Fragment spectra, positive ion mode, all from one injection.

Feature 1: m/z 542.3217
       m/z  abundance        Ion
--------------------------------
  125.0003         12 C2H6O4P+
  184.0735        100 C5H15NO4P+
  185.0769          5
Result: Probably LPC 20:5, C28H48NO7P, as [M+H]+. (p = 0.84). RT 12.2 min. CE 15.

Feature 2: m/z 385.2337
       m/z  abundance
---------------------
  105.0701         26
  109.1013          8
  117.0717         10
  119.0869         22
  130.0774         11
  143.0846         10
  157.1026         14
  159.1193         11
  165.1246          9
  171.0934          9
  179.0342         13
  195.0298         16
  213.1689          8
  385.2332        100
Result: Low-mass fragments fit 109.1013 C8H13+, 105.0701 C8H9+. RT 12.2 min. CE 15.

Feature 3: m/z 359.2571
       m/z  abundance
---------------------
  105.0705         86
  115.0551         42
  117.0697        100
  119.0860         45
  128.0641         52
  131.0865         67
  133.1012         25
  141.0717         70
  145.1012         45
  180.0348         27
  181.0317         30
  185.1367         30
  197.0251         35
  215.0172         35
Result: Ion formula probably C23H35O3+. Possibly formed in the source. RT 12.2 min. CE 15.

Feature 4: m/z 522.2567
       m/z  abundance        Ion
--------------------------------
  104.1083         10
  125.0003         17
  131.0854          5  C10H11+
  143.0874          5
  155.0097         14
  163.0148          5
  184.0740         34
  308.2964          6 C20H38NO+
  341.3047        100 C21H41O3+
  354.2961         13
  383.2522          5
  461.2012         15
  479.2148         26
  480.2114          6 C22H36NNaO7P+
Result: Probably LPE 20:5, C25H42NO7P, as [M+Na]+. This ion alone may not settle the call. (p = 0.72). RT 12.3 min. CE 15.

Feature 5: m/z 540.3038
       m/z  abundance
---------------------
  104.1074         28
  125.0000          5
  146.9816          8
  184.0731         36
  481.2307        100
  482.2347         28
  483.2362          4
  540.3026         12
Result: Composition C26H48NNaO7P+; not identified further. RT 12.3 min. CE 15.

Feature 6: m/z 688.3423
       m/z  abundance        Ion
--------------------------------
  122.0606         19  C7H8NO+
  140.0704         22 C7H10NO2+
  188.0921         53 C8H14NO4+
  220.0368         14 C7H11NO5P+
  385.2728         82
  386.2728         16
  482.2350         26 C17H41NO12P+
  586.2917         63 C32H45NO7P+
  587.2964         19
  604.3007        100 C29H49O11P+•
  605.3042         31
  651.3092         17
  652.3168         16
  670.3297         13
Result: [M+H]+ of C33H54NO12P; a weak lead is CCC=CCC=CCC=CCC=CCC=CCC=CCCC(=O)OC(CO)COP(=O)(O)OCCNCC1(O)OCC(O)C(O)C1O or something close to it. (p = 0.51). RT 12.4 min. CE 15.
Possible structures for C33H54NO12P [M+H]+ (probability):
CCC=CCC=CCC=CCC=CCC=CCC=CCCC(=O)OC(CO)COP(=O)(O)OCCNCC1(O)OCC(O)C(O)C1O, p=0.37
CCC=CCC=CCC=CCC=CCC=CCC=CCCC(=O)OCC(O)COP(=O)(O)OCCNCC1(O)OCC(O)C(O)C1O, p=0.33
other, p=0.30

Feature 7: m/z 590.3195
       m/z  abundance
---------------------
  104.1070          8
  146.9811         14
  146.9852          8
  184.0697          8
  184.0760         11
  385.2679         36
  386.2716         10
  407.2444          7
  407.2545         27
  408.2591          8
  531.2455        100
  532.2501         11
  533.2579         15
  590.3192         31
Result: Composition C30H50NNaO7P+; not identified further. This scan alone may not settle the call. RT 12.5 min. CE 15.

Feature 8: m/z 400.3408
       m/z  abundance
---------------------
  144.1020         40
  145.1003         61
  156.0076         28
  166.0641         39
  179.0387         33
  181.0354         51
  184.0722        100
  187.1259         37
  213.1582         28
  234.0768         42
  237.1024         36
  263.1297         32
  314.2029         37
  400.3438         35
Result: Low-mass fragments fit 144.1020 C7H14NO2+. RT 12.6 min. CE 15.

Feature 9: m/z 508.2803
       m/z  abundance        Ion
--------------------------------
  124.9980          8
  125.0034          8
  146.9814          6
  184.0731        100 C5H15NO4P+
Result: Ion formula probably C27H43NO6P+. This ion alone may not settle the call. (p = 0.83). RT 12.6 min. CE 15.

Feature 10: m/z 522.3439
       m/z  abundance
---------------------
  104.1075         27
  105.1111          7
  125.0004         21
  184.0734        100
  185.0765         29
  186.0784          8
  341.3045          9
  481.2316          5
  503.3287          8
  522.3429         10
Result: Probably LPC 18:2, C26H50NO7P, as [M+H]+. What was isolated is the M+2 isotope of that ion. (p = 0.75). RT 12.6 min. CE 15.

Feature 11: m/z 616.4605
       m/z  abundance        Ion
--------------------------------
  117.0918          7 C6H13O2+
  122.0602         15
  133.0864         50 C6H13O3+
  140.0701          7
  177.1125         16 C8H17O4+
  188.0922         34 C8H14NO4+
  313.2733        100 C19H37O3+
  314.2769         24
  459.2787         14 C20H43O11+
  514.2908         16
  532.3009         15
  599.4354         67 C30H63O11+
  600.4373         21
  616.4606         60 precursor
Result: Ion formula probably C30H66NO11+. (p = 0.56). RT 12.6 min. CE 15.

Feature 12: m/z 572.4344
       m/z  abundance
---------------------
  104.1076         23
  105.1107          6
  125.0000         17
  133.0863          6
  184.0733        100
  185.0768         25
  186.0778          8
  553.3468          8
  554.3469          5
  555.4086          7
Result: Low-mass fragments fit 133.0863 C6H13O3+, 104.1076 C5H14NO+. RT 12.7 min. CE 15.

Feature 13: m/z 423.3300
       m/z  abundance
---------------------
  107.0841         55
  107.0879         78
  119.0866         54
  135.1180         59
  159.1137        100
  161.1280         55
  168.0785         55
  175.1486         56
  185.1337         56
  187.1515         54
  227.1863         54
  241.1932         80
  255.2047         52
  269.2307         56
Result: Ion formula probably C22H47O7+. This ion alone may not settle the call. Much of the strong signal is not assigned to this ion. RT 12.7 min. CE 15.

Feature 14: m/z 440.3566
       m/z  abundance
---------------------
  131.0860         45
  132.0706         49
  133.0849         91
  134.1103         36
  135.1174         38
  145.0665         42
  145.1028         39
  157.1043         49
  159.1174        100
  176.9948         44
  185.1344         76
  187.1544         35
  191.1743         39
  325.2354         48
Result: Ion formula probably C22H50NO7+. This scan alone may not settle the call. Much of the strong signal is not assigned to this ion. RT 12.7 min. CE 15.

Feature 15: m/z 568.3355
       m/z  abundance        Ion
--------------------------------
  104.1077         37 C5H14NO+
  125.0002         17
  166.0623          5
  184.0735        100
  385.2721         17
  509.2618         98
  510.2642         27
  511.2693          5
  552.3425          6
  568.3351         22 precursor
Result: Ion formula probably C28H52NNaO7P+. Class: Glycerophospholipids. (p = 0.77). RT 12.8 min. CE 15.

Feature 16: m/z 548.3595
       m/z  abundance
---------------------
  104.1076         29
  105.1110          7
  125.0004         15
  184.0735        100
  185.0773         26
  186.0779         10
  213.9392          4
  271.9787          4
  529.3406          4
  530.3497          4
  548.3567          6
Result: A weak lead: LPC 20:3, C28H52NO7P, [M+H]+. What was isolated is the M+2 isotope of that ion. (p = 0.56). RT 12.8 min. CE 15.

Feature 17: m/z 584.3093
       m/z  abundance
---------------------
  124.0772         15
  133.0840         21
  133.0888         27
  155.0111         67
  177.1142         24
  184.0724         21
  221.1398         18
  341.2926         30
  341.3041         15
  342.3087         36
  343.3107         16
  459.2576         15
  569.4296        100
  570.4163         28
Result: Composition C28H52KNO7P+; not identified further. This ion alone may not settle the call. RT 12.8 min. CE 15.

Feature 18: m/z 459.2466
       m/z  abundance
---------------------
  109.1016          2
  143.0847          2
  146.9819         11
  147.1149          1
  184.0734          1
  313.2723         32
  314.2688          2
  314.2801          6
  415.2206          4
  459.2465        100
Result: Composition C21H41NaO7P+; not identified further. This ion alone may not settle the call. RT 12.9 min. CE 15.

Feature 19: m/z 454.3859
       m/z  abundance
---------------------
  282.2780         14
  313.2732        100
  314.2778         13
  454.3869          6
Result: Ranked ion formulas (unconfirmed): C27H52NO4+ (score 0.48, explains 35%). RT 12.9 min. CE 15.

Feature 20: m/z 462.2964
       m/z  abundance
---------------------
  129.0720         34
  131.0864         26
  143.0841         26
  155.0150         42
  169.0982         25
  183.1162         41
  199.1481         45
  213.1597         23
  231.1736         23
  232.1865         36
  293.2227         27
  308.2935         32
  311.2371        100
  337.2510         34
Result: Ion formula probably C23H45NO6P+. This ion alone may not settle the call. RT 13.0 min. CE 15.

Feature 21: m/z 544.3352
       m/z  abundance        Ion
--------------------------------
  104.1077         23 C5H14NO+
  105.0706         12    C8H9+
  119.0862         13   C9H11+
  131.0863         13  C10H11+
  133.1011         12  C10H13+
  184.0731         11
  203.1794         13  C15H23+
  269.2257         15
  287.2361         16
  361.2723         43 C21H38NaO3+
  362.2768         10
  485.2620        100
  486.2651         24
  544.3351         17 precursor
Result: Composition C26H52NNaO7P+; not identified further. Class: Glycerophospholipids. This ion alone may not settle the call. (p = 0.94). RT 13.1 min. CE 15.

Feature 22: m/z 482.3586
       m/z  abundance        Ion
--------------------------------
  104.1073        100 C5H14NO+
  109.1010          8   C8H13+
  124.9996         38 C2H6O4P+
  135.1165         11  C10H15+
  144.1018         25 C7H14NO2+
  166.0630         12 C5H13NO3P+
  184.0731         65 C5H15NO4P+
  227.1990          8
  311.2253          7
  321.3148          7 C22H41O+
  339.2885          9 C21H39O3+
  423.3443          8
  443.2577         11
  482.3576         55 precursor
Result: Probably LPC O-16:0, C24H52NO6P, as [M+H]+. This scan alone may not settle the call. (p = 0.85). RT 13.1 min. CE 15.

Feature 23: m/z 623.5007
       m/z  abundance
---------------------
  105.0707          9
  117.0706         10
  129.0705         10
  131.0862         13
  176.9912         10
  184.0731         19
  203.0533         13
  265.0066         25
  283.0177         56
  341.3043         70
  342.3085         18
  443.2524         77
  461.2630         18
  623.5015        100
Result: Low-mass fragments fit 131.0862 C10H11+, 129.0705 C10H9+, 117.0706 C9H9+, 105.0707 C8H9+. RT 13.2 min. CE 15.

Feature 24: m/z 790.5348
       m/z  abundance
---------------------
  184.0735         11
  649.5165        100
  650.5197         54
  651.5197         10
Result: Composition C45H77NO8P+; not identified further. RT 13.3 min. CE 15.

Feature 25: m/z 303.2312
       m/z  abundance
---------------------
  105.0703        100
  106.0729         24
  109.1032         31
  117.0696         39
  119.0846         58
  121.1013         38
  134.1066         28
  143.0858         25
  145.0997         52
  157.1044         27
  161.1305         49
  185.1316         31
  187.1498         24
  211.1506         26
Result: Composition C20H31O2+; not identified further. This scan alone may not settle the call. Much of the strong signal is not assigned to this ion. RT 13.5 min. CE 15.

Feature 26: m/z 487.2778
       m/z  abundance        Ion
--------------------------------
  146.9823          7 C2H5NaO4P+
  341.3049         24 C21H41O3+
  342.3080          5
  443.2527          3 C21H41NaO6P+
  487.2778        100 precursor
Result: Likely formula C23H45O7P ([M+Na]+, ion C23H45NaO7P+). Class: Glycerophospholipids. (p = 0.88). RT 13.6 min. CE 15.
Possible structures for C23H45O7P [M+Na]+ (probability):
CCCCCCCCCCCCCCCCCC(=O)OCC(O)COP1(=O)OCCO1 (in silico), p=0.19
other, p=0.81

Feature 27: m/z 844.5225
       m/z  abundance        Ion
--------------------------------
  623.5005          3
  661.4507          4
  661.4702          7
  662.4589          4
  785.4492         74 C43H71KO8P+
  786.4515         37 C42H70KNO8P+
  787.4546         13
  844.5221        100 precursor
Result: Probably PC 38:6, C46H80NO8P, as [M+K]+. This ion alone may not settle the call. (p = 0.81). RT 13.6 min. CE 15.

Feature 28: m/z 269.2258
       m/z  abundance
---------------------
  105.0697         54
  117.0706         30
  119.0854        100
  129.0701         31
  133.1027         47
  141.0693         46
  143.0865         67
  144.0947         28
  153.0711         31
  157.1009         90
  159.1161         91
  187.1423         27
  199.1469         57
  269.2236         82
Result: Low-mass fragments fit 157.1009 C12H13+, 143.0865 C11H11+, 141.0693 C11H9+, 129.0701 C10H9+, 119.0854 C9H11+, 117.0706 C9H9+, 105.0697 C8H9+. RT 13.8 min. CE 15.

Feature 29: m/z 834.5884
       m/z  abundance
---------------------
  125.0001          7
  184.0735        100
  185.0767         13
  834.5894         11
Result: Lipid PC 40:7 (C48H82NO8P, [M+H]+); chains and positions are not fixed. What was isolated is the M+2 isotope of that ion. (p = 0.90). RT 13.8 min. CE 15.

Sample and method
Mass spectrometer: Waters SYNAPT G2-S
